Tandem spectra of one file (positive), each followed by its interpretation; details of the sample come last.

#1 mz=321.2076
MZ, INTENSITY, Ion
165.0918, 100.0, C10H13O2+
166.0935, 14.3, 
202.1018, 13.7, 
302.1574, 11.6, 
319.2025, 11.2, 
140.0322, 10.4, 
218.1277, 10.4, 
247.0627, 10.0, 
251.1172, 10.0, 
123.1261, 9.6, 
194.9375, 9.4, 
313.9319, 8.9, 
123.0347, 8.5, 
204.0262, 8.5, 
167.0766, 8.3, 
283.1836, 8.3, 
105.0335, 7.7, C7H5O+
158.1561, 7.5, 
-> [M+H]+ of C19H28O4; best candidate, uncertain: 5'-Carboxy-alpha-chromanol, Cc1c(C)c2c(c(C)c1O)CCC(C)(CCCC(C)C(=O)O)O2. Confidence 0.51. tR 277 s.
Structure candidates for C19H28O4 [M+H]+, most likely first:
5'-Carboxy-alpha-chromanol, Cc1c(C)c2c(c(C)c1O)CCC(C)(CCCC(C)C(=O)O)O2 0.51
Cc1c(C)c2c(c(C)c1O)CCC(C)(CCC(=O)OC(C)C)O2 0.04
none of these 0.45

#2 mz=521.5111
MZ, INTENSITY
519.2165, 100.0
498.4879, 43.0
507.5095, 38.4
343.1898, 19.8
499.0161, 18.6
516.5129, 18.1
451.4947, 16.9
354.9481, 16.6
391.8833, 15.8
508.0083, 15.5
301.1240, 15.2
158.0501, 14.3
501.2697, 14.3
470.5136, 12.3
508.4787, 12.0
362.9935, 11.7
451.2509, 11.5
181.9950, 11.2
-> No confident formula. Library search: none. tR 277 s.

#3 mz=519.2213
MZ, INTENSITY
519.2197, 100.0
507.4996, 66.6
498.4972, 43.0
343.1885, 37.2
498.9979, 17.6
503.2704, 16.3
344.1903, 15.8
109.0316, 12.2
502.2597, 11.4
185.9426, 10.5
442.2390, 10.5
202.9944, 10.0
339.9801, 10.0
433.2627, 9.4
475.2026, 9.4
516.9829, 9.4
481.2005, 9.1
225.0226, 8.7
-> Ion formula probably C25H36NaO10+. Much of the strong signal is not assigned to this ion. tR 277 s.

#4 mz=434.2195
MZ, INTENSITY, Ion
235.0990, 100.0, C14H11N4+
207.0913, 53.4, C14H11N2+
291.1471, 23.1, C14H19N4O3+
350.1631, 22.9, C19H20N5O2+ (loss of C5H8O)
206.0834, 19.4, C14H10N2+•
180.0825, 18.6, 
236.0942, 17.4, C13H10N5+
361.2186, 13.4, 
208.0914, 12.9, 
192.0732, 12.1, 
181.0826, 11.9, 
351.1734, 11.4, 
159.1163, 10.2, 
178.0747, 9.5, 
130.0729, 8.5, 
367.1408, 7.4, 
204.0765, 7.0, C10H10N3O2+
391.1519, 6.9, 
-> Ion formula probably C24H28N5O3+. Confidence 0.64. tR 278 s.
Structure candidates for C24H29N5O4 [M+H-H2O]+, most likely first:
Valeryl-4-hydroxyvalsartan, CC(O)CCC(=O)N(Cc1ccc(-c2ccccc2-c2nn[nH]n2)cc1)C(C(=O)O)C(C)C 0.30
none of these 0.70

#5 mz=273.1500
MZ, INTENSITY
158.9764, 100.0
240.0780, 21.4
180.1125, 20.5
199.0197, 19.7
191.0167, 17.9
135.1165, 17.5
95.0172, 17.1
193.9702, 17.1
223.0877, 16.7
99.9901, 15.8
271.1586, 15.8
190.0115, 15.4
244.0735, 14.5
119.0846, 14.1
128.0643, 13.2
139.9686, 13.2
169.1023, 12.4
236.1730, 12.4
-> Small ions: 169.1023 C13H13+, 135.1165 C10H15+. No confident formula. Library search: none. tR 278 s.

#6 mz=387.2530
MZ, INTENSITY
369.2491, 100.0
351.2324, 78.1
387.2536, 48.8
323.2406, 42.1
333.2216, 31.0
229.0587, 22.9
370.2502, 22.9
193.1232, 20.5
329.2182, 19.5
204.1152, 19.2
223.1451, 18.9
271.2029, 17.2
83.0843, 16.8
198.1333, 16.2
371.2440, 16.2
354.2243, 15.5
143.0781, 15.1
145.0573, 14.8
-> Likely formula C24H34O4 ([M+H]+, ion C24H35O4+). Much of the strong signal is not assigned to this ion. tR 282 s.

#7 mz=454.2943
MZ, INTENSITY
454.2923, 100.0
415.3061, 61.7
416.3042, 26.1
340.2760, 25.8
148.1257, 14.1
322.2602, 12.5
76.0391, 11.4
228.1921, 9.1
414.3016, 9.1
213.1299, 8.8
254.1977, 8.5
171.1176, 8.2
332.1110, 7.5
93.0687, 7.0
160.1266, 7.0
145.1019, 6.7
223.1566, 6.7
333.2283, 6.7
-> The ion is C26H41NNaO4+. This ion alone may not settle the call. tR 289 s.

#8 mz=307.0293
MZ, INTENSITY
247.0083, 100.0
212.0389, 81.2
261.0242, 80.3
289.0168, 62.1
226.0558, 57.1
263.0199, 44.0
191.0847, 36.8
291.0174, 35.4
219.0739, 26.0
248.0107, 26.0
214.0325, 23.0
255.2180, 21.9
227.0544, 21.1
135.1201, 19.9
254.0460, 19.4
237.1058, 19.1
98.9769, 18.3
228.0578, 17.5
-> Ion formula probably C16H13Cl2O2+. Much of the strong signal is not assigned to this ion. tR 309 s.

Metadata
Organism: Homo sapiens
Mass spectrometer: maXis 4G
Preparation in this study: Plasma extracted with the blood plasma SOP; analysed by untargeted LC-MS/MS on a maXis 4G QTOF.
Clinical group: liver cirrhosis
Material: blood plasma
Project: Nobel twin study blood plasma
Repository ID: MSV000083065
